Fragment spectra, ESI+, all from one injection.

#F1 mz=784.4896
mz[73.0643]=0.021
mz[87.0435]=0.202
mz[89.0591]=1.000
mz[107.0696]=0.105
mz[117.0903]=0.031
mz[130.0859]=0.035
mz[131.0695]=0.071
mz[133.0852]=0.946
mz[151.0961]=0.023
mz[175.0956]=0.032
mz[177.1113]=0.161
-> Likely HO-PEG17-OH, OCCOCCOCCOCCOCCOCCOCCOCCOCCOCCOCCOCCOCCOCCOCCOCCOCCO (C34H70O18, [M+NH4]+). Class: Organooxygen compounds. Elutes at 280 s.
Annotated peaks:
87.0435 C4H7O2+
89.0591 C4H9O2+
107.0696 C4H11O3+
131.0695 C6H11O3+
133.0852 C6H13O3+
177.1113 C8H17O4+
Chance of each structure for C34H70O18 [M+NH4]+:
HO-PEG17-OH, OCCOCCOCCOCCOCCOCCOCCOCCOCCOCCOCCOCCOCCOCCOCCOCCOCCO 87%
not listed 13%

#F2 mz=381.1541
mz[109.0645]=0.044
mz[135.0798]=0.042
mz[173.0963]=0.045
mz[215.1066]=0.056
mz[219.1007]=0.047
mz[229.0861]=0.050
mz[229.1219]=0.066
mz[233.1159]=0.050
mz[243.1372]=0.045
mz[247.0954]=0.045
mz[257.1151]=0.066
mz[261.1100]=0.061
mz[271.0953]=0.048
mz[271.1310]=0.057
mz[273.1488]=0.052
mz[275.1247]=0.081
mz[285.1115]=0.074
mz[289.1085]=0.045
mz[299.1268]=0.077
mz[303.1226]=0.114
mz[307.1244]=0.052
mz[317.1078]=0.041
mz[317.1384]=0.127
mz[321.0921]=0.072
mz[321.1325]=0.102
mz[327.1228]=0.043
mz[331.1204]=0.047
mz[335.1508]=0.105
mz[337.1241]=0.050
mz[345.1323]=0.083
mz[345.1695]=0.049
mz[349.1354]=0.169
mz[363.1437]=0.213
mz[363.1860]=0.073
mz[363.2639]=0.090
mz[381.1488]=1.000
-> Losses from the precursor: 2 H2O to 345.1323, C2H4O2 to 321.1325, C6H10O5 to 219.1007. Low-mass fragments fit 135.0798 C9H11O+, 109.0645 C7H9O+. Elutes at 287 s.

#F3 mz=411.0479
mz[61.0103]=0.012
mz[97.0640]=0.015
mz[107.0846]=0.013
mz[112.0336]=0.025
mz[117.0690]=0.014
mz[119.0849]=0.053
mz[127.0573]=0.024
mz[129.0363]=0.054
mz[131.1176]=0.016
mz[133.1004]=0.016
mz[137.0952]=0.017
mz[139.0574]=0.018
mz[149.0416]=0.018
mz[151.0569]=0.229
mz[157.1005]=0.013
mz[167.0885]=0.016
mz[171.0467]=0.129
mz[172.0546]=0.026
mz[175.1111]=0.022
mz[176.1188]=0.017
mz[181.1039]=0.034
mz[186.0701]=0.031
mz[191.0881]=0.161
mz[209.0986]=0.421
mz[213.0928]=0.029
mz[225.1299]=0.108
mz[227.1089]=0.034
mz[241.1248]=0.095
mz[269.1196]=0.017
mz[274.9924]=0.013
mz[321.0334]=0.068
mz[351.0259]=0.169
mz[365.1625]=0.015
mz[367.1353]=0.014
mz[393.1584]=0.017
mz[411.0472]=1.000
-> Tentative formulas, best first: C16H20BrN4O2S+ 0.28. Losses from the precursor: C2H4O2 to 351.0259. Low-mass fragments fit 119.0849 C9H11+. Elutes at 280 s.

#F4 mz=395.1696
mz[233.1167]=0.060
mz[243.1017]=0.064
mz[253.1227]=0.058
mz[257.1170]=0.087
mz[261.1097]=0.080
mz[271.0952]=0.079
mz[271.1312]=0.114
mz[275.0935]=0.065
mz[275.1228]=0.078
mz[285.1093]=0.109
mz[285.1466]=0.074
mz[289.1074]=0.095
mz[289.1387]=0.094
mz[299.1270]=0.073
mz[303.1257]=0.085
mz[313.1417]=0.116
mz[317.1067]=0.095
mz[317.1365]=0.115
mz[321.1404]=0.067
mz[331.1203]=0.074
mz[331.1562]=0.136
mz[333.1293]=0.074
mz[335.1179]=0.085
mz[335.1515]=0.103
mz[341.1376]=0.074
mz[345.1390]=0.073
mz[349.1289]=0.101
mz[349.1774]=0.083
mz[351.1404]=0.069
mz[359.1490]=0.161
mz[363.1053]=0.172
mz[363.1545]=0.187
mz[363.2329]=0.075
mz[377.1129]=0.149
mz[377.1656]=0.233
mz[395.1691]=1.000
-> Ion C20H27O8+, likely [M+H]+ of C20H26O8; structure open. Elutes at 275 s.

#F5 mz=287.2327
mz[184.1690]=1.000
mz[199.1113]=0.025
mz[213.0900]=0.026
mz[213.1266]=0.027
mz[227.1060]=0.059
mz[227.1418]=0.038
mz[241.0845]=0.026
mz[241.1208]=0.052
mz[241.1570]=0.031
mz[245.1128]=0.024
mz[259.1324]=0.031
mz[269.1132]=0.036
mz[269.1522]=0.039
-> Tentative composition C15H31N2O3+. Class: Carboxylic acids and derivatives. Elutes at 288 s.
Annotated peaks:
184.1690 C11H22NO+
Chance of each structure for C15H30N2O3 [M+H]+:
carboxymethyl-dimethyl-[3-(octanoylamino)propyl]azanium, CCCCCCCC(=O)NCCC[N+](C)(C)CC(=O)[O-] 49%
not listed 51%

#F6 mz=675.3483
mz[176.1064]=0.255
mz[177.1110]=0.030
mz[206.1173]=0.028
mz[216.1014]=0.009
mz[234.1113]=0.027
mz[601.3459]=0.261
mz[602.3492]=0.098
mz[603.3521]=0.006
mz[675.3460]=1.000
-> Tentative formulas, best first: C36H55N2O6S2+ 0.09. Losses from the precursor: C2H2O3 to 601.3459. Elutes at 293 s.

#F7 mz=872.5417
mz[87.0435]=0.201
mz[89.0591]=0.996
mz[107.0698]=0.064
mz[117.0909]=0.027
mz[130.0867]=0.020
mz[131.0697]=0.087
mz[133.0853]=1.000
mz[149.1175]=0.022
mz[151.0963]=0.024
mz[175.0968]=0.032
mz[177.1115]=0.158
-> Likely OCCOCCOCCOCCOCCOCCOCCOCCOCCOCCOCCOCCOCCOCCOCCOCCOCCOCCOCCO (C38H78O20, [M+NH4]+). Class: Organooxygen compounds. Elutes at 291 s.
Annotated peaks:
87.0435 C4H7O2+
89.0591 C4H9O2+
107.0698 C4H11O3+
131.0697 C6H11O3+
133.0853 C6H13O3+
177.1115 C8H17O4+
Chance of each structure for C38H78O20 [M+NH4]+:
OCCOCCOCCOCCOCCOCCOCCOCCOCCOCCOCCOCCOCCOCCOCCOCCOCCOCCOCCO 73%
not listed 27%

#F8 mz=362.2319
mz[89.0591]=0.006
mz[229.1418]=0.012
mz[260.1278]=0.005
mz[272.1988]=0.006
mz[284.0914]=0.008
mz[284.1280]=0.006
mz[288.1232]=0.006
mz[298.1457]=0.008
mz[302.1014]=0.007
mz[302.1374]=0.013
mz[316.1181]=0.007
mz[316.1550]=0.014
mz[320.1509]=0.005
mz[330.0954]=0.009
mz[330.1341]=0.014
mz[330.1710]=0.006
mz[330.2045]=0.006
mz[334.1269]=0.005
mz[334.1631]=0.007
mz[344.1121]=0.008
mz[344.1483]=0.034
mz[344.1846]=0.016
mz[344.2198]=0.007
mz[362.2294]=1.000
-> Tentative composition C21H32NO4+. A better scan would help confirm this. Elutes at 275 s.

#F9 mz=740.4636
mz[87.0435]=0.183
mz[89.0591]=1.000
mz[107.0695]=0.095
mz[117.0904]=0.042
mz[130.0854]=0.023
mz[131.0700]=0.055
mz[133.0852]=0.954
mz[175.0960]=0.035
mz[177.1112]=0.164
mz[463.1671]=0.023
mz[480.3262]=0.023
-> Likely HO-PEG16-OH, OCCOCCOCCOCCOCCOCCOCCOCCOCCOCCOCCOCCOCCOCCOCCOCCO (C32H66O17, [M+NH4]+). Class: Organooxygen compounds. Elutes at 272 s.
Annotated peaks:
87.0435 C4H7O2+
89.0591 C4H9O2+
107.0695 C4H11O3+
117.0904 C6H13O2+
131.0700 C6H11O3+
133.0852 C6H13O3+
177.1112 C8H17O4+
Chance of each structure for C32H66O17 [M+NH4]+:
HO-PEG16-OH, OCCOCCOCCOCCOCCOCCOCCOCCOCCOCCOCCOCCOCCOCCOCCOCCO 84%
not listed 16%

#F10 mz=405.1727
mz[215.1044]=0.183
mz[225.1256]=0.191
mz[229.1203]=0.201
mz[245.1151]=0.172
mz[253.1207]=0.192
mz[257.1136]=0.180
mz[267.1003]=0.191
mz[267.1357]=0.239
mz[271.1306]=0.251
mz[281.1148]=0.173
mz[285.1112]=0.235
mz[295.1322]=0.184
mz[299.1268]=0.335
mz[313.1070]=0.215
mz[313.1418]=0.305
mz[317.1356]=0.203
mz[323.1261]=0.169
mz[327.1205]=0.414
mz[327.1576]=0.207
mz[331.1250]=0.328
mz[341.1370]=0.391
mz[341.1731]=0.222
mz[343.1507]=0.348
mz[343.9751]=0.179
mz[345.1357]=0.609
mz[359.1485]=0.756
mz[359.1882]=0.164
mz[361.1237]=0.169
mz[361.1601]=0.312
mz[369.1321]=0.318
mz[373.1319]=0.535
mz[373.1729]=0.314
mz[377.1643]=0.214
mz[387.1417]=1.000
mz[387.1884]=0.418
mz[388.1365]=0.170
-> Reads as metal adduct ion. Elutes at 274 s.

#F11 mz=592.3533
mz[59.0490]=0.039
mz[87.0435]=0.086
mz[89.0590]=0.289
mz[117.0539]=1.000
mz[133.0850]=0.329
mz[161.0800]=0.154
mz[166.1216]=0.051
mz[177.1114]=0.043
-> Likely COC(=O)COCCOCCOCCOCCOCCOCCOCCOCCOCCOCCOCCO (C25H50O14, [M+NH4]+). Class: Carboxylic acids and derivatives. Elutes at 278 s.
Annotated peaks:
87.0435 C4H7O2+
89.0590 C4H9O2+
117.0539 C5H9O3+
133.0850 C6H13O3+
161.0800 C7H13O4+
166.1216 C10H16NO+
177.1114 C8H17O4+
Chance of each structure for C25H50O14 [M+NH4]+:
COC(=O)COCCOCCOCCOCCOCCOCCOCCOCCOCCOCCOCCO 74%
not listed 26%

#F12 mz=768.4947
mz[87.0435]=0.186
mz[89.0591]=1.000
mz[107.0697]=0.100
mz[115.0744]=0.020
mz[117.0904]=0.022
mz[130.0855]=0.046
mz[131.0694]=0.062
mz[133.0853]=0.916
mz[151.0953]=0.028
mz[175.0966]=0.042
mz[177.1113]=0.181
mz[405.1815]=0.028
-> Ion C34H74NO17+, likely [M+NH4]+ of C34H70O17; structure open. Class: Organooxygen compounds. Elutes at 273 s.
Annotated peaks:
87.0435 C4H7O2+
89.0591 C4H9O2+
107.0697 C4H11O3+
131.0694 C6H11O3+
133.0853 C6H13O3+
175.0966 C8H15O4+
177.1113 C8H17O4+
Chance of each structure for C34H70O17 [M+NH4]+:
CCC(CO)(COCCOCCOCCOCCOCCOCCOCCO)COCCOCCOCCOCCOCCOCCOCCO (in silico) 7%
CCC(COCCOCCOCCOCCO)(COCCOCCOCCOCCOCCO)COCCOCCOCCOCCOCCO (in silico) 4%
not listed 89%

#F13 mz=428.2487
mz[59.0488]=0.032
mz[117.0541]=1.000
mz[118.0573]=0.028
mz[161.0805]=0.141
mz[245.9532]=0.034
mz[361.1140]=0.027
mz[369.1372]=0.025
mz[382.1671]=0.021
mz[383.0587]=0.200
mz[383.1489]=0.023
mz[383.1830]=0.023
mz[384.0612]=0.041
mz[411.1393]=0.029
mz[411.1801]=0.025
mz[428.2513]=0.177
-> Ion C18H38NO10+, likely [M+NH4]+ of C18H34O10; structure open. A better scan would help confirm this. Elutes at 272 s.
Annotated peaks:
117.0541 C5H9O3+
161.0805 C7H13O4+
428.2513 C18H38NO10+ precursor
Chance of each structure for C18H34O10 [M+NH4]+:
CCOC(=O)CCOCCOCCOCCOCCOCCOCC(=O)OC 31%
not listed 69%

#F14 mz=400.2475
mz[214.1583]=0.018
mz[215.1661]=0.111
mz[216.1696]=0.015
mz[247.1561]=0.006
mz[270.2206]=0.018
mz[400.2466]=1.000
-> Tentative composition C24H34NO4+. A better scan would help confirm this. Elutes at 290 s.
Annotated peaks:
214.1583 C15H20N+
215.1661 C15H21N+•
270.2206 C19H28N+
400.2466 C24H34NO4+ precursor

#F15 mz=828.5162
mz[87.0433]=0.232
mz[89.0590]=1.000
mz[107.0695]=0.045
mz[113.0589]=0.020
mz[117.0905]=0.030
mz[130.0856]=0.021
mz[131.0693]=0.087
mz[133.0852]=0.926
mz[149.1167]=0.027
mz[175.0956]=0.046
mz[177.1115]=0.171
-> [M+NH4]+ of C36H74O19; best candidate, uncertain: OCCOCCOCCOCCOCCOCCOCCOCCOCCOCCOCCOCCOCCOCCOCCOCCOCCOCCO. Class: Organooxygen compounds. Elutes at 286 s.
Annotated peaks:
87.0433 C4H7O2+
89.0590 C4H9O2+
107.0695 C4H11O3+
131.0693 C6H11O3+
133.0852 C6H13O3+
175.0956 C8H15O4+
177.1115 C8H17O4+
Chance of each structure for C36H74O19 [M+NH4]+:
OCCOCCOCCOCCOCCOCCOCCOCCOCCOCCOCCOCCOCCOCCOCCOCCOCCOCCO 70%
not listed 30%

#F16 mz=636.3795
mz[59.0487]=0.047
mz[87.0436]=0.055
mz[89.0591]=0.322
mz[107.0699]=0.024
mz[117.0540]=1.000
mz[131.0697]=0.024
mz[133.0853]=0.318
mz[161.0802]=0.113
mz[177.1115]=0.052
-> Likely COC(=O)COCCOCCOCCOCCOCCOCCOCCOCCOCCOCCOCCOCCO (C27H54O15, [M+NH4]+). Class: Carboxylic acids and derivatives. Elutes at 287 s.
Annotated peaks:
59.0487 C3H7O+
87.0436 C4H7O2+
89.0591 C4H9O2+
117.0540 C5H9O3+
133.0853 C6H13O3+
161.0802 C7H13O4+
177.1115 C8H17O4+
Chance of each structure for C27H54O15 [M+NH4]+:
COC(=O)COCCOCCOCCOCCOCCOCCOCCOCCOCCOCCOCCOCCO 74%
O=C(O)CCOCCOCCOCCOCCOCCOCCOCCOCCOCCOCCOCCOCCO 6%
not listed 20%

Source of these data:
Source given for the study: environmental samples
Instrument: LTQ Orbitrap Elite
Setting: surf zone
Method: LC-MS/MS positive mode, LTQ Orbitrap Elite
Material: seawater or river water
Extract: PPL solid-phase extraction
Latitude and longitude as deposited: 32.87 N, 117.26 W
Project: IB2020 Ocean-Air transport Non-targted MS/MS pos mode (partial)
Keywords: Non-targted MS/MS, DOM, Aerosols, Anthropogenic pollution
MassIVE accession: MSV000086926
